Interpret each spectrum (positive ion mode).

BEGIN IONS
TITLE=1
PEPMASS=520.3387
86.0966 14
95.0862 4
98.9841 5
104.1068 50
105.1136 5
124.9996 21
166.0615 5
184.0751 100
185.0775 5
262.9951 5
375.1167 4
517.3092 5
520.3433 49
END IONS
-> C26H51NO7P+; most likely C26H50NO7P as [M+H]+. No structure assigned. Class: Glycerophospholipids. tR 295 s.
Fragment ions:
  520.3433 = C26H51NO7P+ precursor
  184.0751 = C12H10NO+
  124.9996 = C2H6O4P+
  104.1068 = C5H14NO+
  98.9841 = H4O4P+
  95.0862 = C7H11+
  86.0966 = C5H12N+

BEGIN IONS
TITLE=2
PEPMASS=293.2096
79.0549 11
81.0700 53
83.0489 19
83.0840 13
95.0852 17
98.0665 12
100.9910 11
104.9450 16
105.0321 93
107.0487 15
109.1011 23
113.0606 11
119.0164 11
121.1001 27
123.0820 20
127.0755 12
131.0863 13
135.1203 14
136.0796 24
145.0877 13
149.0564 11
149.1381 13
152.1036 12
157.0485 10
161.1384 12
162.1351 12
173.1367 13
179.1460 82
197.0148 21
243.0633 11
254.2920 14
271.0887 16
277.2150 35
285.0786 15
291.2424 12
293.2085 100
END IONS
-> The ion is C16H30NaO3+. This ion alone may not settle the call. tR 322 s.

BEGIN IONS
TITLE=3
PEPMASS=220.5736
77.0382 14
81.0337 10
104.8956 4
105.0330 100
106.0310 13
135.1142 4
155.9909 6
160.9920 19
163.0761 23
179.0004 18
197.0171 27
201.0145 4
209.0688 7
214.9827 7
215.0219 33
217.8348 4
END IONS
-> No confident formula. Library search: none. tR 329 s.

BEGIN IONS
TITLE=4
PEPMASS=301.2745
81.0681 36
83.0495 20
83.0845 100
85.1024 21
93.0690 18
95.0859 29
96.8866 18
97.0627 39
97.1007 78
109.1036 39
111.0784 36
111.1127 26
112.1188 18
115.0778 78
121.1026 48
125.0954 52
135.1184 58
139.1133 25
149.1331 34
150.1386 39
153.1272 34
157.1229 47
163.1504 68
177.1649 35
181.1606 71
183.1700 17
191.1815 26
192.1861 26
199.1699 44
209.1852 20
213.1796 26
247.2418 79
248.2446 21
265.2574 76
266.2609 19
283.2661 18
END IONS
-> The ion is C18H37O3+. This ion alone may not settle the call. tR 353 s.

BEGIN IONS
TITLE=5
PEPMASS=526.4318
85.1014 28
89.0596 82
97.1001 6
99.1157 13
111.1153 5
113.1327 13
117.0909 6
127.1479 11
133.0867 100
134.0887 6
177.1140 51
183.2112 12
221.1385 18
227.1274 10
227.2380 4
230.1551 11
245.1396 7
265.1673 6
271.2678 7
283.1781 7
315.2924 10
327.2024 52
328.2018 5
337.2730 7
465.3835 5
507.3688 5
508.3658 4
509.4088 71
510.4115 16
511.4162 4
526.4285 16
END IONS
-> C27H60NO8+; most likely C27H56O8 as [M+NH4]+. No structure assigned. Class: Organooxygen compounds. tR 363 s.
Fragment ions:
  526.4285 = C27H60NO8+ precursor
  327.2024 = C14H31O8+
  245.1396 = C12H21O5+
  230.1551 = C15H20NO+
  227.2380 = C15H31O+
  227.1274 = C12H19O4+
  183.2112 = C13H27+
  127.1479 = C9H19+
  117.0909 = C6H13O2+
  113.1327 = C8H17+
  85.1014 = C6H13+
Candidates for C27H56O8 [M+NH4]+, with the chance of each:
  0.23 CCCCCCCCCCCCCOCCOCCOCCOCCOCCOCCOCCO
  0.16 CC(C)CCCCCCCCCCOCCOCCOCCOCCOCCOCCOCCO
  0.61 none of these

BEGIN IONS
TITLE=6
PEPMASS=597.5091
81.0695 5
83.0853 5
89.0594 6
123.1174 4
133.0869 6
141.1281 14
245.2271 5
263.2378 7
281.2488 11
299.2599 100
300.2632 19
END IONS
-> The ion is C36H69O6+. tR 366 s.

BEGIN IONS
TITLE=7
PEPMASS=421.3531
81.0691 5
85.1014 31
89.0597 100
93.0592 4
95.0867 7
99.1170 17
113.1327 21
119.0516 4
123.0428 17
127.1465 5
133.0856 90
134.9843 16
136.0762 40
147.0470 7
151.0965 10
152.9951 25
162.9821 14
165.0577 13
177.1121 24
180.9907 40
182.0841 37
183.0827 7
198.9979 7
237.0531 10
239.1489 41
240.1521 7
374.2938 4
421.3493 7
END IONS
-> C23H49O6+; most likely C23H48O6 as [M+H]+. No structure assigned. Class: Organooxygen compounds. tR 376 s.
Fragment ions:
  239.1489 = C10H23O6+
  151.0965 = C6H15O4+
  113.1327 = C8H17+
  99.1170 = C7H15+
  85.1014 = C6H13+
  81.0691 = C6H9+
Candidates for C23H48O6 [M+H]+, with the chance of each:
  0.39 2-[2-[2-[2-(2-tridecoxyethoxy)ethoxy]ethoxy]ethoxy]ethanol, CCCCCCCCCCCCCOCCOCCOCCOCCOCCO
  0.03 CCC(CCCCCCOCCOCCOCCOCCOCCO)CC(C)C
  0.58 none of these

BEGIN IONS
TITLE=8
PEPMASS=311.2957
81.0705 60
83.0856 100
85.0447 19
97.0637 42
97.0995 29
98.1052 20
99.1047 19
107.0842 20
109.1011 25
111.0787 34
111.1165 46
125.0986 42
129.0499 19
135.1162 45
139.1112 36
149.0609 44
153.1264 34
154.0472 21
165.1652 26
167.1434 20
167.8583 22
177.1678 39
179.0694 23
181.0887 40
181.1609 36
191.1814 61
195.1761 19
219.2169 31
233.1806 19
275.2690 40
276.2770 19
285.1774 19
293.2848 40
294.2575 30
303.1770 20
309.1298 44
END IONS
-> The ion is C20H39O2+. tR 390 s.

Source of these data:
Organism or sample type: Homo sapiens
MS platform: maXis
Study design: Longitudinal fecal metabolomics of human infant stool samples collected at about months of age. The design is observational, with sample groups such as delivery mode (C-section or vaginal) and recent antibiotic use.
Treatment: antibiotic use within <1 week
Extract: 90% EtOH
Clinical group: vaginal birth
Material: stool
Dataset: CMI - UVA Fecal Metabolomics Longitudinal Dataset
Keywords: CMI, GNPS, Fecal, Metabolomics
Repository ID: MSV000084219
